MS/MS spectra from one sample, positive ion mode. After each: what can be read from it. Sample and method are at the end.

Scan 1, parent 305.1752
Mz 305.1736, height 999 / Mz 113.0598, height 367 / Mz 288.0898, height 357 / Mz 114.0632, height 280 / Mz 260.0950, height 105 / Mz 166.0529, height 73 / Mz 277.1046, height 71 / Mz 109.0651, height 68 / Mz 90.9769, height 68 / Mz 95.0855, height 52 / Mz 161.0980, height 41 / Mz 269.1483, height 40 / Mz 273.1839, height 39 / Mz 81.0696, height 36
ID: Ion formula probably C18H25O4+. Elutes at 244 s.

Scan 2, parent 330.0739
Mz 330.0740, height 999, assignment C18H13NNaO4+ (precursor) / Mz 299.0561, height 286, assignment C17H10NNaO3+• / Mz 90.9768, height 116 / Mz 220.9346, height 92 / Mz 315.0498, height 59, assignment C17H10NNaO4+• / Mz 298.0465, height 50 / Mz 265.9023, height 38 / Mz 111.0805, height 33 / Mz 137.0605, height 31, assignment C8H9O2+
ID: Ion formula probably C18H13NNaO4+. Confidence 0.51. Elutes at 210 s.
Possible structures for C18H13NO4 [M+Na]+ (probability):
methyl 2-[(3,4-dioxonaphthalen-1-yl)amino]benzoate, COC(=O)c1ccccc1NC1=CC(=O)C(=O)c2ccccc21: 0.12
not listed: 0.88

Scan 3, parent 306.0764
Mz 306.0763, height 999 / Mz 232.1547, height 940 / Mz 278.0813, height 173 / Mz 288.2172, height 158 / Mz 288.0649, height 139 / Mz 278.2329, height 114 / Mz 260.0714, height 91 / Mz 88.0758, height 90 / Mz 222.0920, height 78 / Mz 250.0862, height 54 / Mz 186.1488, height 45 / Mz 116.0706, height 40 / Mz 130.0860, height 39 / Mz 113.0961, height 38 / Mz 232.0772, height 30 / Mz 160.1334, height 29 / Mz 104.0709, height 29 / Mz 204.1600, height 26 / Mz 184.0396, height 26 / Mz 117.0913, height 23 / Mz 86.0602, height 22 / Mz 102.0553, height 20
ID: Ion formula probably C18H12NO4+. Elutes at 212 s.

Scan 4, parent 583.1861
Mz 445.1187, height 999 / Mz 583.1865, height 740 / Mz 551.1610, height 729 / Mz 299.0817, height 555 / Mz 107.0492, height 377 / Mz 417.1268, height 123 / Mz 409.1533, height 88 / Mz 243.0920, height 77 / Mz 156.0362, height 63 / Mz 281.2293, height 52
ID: Neutral losses: CH4O to 551.1610. Fragments with one fitting formula: 107.0492 C7H7O+. Formula: undetermined. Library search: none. Elutes at 210 s.

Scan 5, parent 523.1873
Mz 459.1341, height 999, assignment C29H19N2O4+ (loss of C2H8O2) / Mz 389.1287, height 406, assignment C26H17N2O2+ / Mz 403.1449, height 246, assignment C27H19N2O2+ / Mz 431.1387, height 222, assignment C28H19N2O3+ (loss of C3H8O3) / Mz 390.1368, height 182, assignment C26H18N2O2+• / Mz 415.1077, height 92 / Mz 414.1010, height 73 / Mz 416.1141, height 57, assignment C24H18NO6+ / Mz 388.1208, height 46 / Mz 491.1634, height 40 / Mz 398.1052, height 38 / Mz 366.9927, height 30 / Mz 410.8180, height 26 / Mz 326.8594, height 26 / Mz 339.3781, height 24 / Mz 121.9618, height 22 / Mz 102.0632, height 20
ID: Ion C31H27N2O6+, likely [M+H]+ of C31H26N2O6; structure open. Confidence 0.90. Elutes at 210 s.

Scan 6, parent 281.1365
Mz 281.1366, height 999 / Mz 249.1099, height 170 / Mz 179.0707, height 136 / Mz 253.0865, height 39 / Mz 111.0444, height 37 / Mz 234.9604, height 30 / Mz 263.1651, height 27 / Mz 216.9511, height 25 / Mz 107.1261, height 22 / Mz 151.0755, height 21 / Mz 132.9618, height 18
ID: Neutral losses: CH4O to 249.1099. Fragments with one fitting formula: 111.0444 C6H7O2+. Formula: undetermined. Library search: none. Elutes at 219 s.

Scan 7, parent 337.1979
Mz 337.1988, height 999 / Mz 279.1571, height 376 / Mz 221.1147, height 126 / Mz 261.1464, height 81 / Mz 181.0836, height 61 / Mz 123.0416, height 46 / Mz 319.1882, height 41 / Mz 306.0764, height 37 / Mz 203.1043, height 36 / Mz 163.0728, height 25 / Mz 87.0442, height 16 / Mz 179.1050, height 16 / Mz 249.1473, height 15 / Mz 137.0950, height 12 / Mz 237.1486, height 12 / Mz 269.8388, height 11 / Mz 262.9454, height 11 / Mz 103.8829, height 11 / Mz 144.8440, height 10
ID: Neutral losses: H2O to 319.1882. Tentative formulas, best first: C15H33N2O2S2+ 0.10. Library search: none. Elutes at 205 s.

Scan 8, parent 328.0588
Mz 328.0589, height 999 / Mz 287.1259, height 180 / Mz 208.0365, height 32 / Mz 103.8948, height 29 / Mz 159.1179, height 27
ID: Composition C18H11NNaO4+; not identified further. This ion alone may not settle the call. Elutes at 205 s.

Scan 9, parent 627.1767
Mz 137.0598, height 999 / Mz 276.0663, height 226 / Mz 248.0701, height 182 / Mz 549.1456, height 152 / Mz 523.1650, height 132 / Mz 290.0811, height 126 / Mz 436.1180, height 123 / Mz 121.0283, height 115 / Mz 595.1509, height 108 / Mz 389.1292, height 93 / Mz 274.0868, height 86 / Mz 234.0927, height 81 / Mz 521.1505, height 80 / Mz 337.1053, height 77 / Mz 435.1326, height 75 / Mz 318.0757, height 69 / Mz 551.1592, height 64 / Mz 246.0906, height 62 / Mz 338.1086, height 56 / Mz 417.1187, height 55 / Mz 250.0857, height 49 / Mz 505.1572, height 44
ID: Neutral losses: CH4O to 595.1509. Fragments with one fitting formula: 137.0598 C8H9O2+. Tentative formulas, best first: C29H31N4O10S+ 0.09. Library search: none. Elutes at 234 s.

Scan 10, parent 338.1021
Mz 306.0764, height 999, assignment C18H12NO4+ (loss of CH4O) / Mz 278.0815, height 408, assignment C17H12NO3+ (loss of C2H4O2) / Mz 260.0710, height 302, assignment C17H10NO2+ (loss of C2H6O3) / Mz 222.0916, height 198, assignment C15H12NO+ / Mz 320.0921, height 138, assignment C19H14NO4+ (loss of H2O) / Mz 288.0660, height 115, assignment C18H10NO3+ (loss of CH6O2) / Mz 292.0968, height 91, assignment C18H14NO3+ (loss of CH2O2) / Mz 262.0867, height 78, assignment C17H12NO2+ (loss of C2H4O3) / Mz 250.0868, height 67, assignment C16H12NO2+ (loss of C3H4O3) / Mz 277.0735, height 65 / Mz 232.0752, height 30 / Mz 234.0919, height 24
ID: Ion C19H16NO5+, likely [M+H]+ of C19H15NO5; structure open. Confidence 0.87. Elutes at 209 s.
Possible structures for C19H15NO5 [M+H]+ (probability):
COC(=O)C(=Cc1ccc(O)cc1)c1[nH]c2ccccc2c1C(=O)O: 0.10
not listed: 0.90

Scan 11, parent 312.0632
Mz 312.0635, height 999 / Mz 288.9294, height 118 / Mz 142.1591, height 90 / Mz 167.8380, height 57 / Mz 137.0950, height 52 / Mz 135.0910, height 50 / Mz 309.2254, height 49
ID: Ion formula probably C18H11NNaO3+. This ion alone may not settle the call. Elutes at 212 s.

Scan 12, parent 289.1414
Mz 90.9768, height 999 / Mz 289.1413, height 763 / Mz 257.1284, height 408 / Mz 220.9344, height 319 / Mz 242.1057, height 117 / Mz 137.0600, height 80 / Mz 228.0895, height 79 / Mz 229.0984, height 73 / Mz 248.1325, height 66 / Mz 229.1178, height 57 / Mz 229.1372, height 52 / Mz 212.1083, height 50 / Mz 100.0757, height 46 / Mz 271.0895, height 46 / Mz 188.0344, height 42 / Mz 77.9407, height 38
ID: Composition C15H22NaO4+; not identified further. This ion alone may not settle the call. Much of the strong signal is not assigned to this ion. Elutes at 214 s.

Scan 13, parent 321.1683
Mz 321.1678, height 999, assignment C16H26NaO5+ (precursor) / Mz 233.1514, height 446, assignment C13H22NaO2+ (loss of C3H4O3) / Mz 300.2776, height 196 / Mz 300.7797, height 150 / Mz 140.1434, height 149 / Mz 275.1622, height 149, assignment C15H24NaO3+ (loss of CH2O2) / Mz 303.1575, height 140, assignment C16H24NaO4+ (loss of H2O) / Mz 259.1675, height 130, assignment C15H24NaO2+ (loss of CH2O3) / Mz 290.0826, height 31 / Mz 301.2803, height 31 / Mz 264.2348, height 30 / Mz 109.1018, height 29, assignment C8H13+ / Mz 137.0964, height 23, assignment C9H13O+ / Mz 263.7332, height 21 / Mz 222.8963, height 19 / Mz 137.0589, height 18, assignment C8H9O2+
ID: Ion formula probably C16H26NaO5+. This scan alone may not settle the call. Confidence 0.54. Elutes at 213 s.

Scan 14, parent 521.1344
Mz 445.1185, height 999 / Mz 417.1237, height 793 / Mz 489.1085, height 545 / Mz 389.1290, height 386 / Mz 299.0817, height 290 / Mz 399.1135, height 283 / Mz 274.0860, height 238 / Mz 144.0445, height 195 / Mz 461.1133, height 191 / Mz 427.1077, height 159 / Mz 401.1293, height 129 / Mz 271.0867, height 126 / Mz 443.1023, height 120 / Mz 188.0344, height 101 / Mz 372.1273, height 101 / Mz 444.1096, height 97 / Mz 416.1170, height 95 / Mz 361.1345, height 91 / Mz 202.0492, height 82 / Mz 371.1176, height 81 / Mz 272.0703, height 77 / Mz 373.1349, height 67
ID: Neutral losses: CH4O to 489.1085, C2H4O2 to 461.1133. Tentative formulas, best first: C30H21N2O7+ 0.25. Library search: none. Elutes at 242 s.

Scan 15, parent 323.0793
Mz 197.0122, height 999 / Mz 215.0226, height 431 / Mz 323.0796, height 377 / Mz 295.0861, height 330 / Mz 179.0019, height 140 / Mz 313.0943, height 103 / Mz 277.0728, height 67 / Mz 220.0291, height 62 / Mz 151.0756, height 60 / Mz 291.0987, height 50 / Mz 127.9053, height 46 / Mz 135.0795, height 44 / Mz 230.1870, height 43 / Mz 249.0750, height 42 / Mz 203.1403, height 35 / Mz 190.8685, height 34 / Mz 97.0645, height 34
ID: Reads as metal adduct ion. Confidence 0.71. Elutes at 220 s.

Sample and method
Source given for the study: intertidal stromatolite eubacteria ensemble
MS platform: Q Exactive
Preparation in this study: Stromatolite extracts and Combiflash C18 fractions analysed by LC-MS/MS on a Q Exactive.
Sample: setting: intertidal pool
Dataset: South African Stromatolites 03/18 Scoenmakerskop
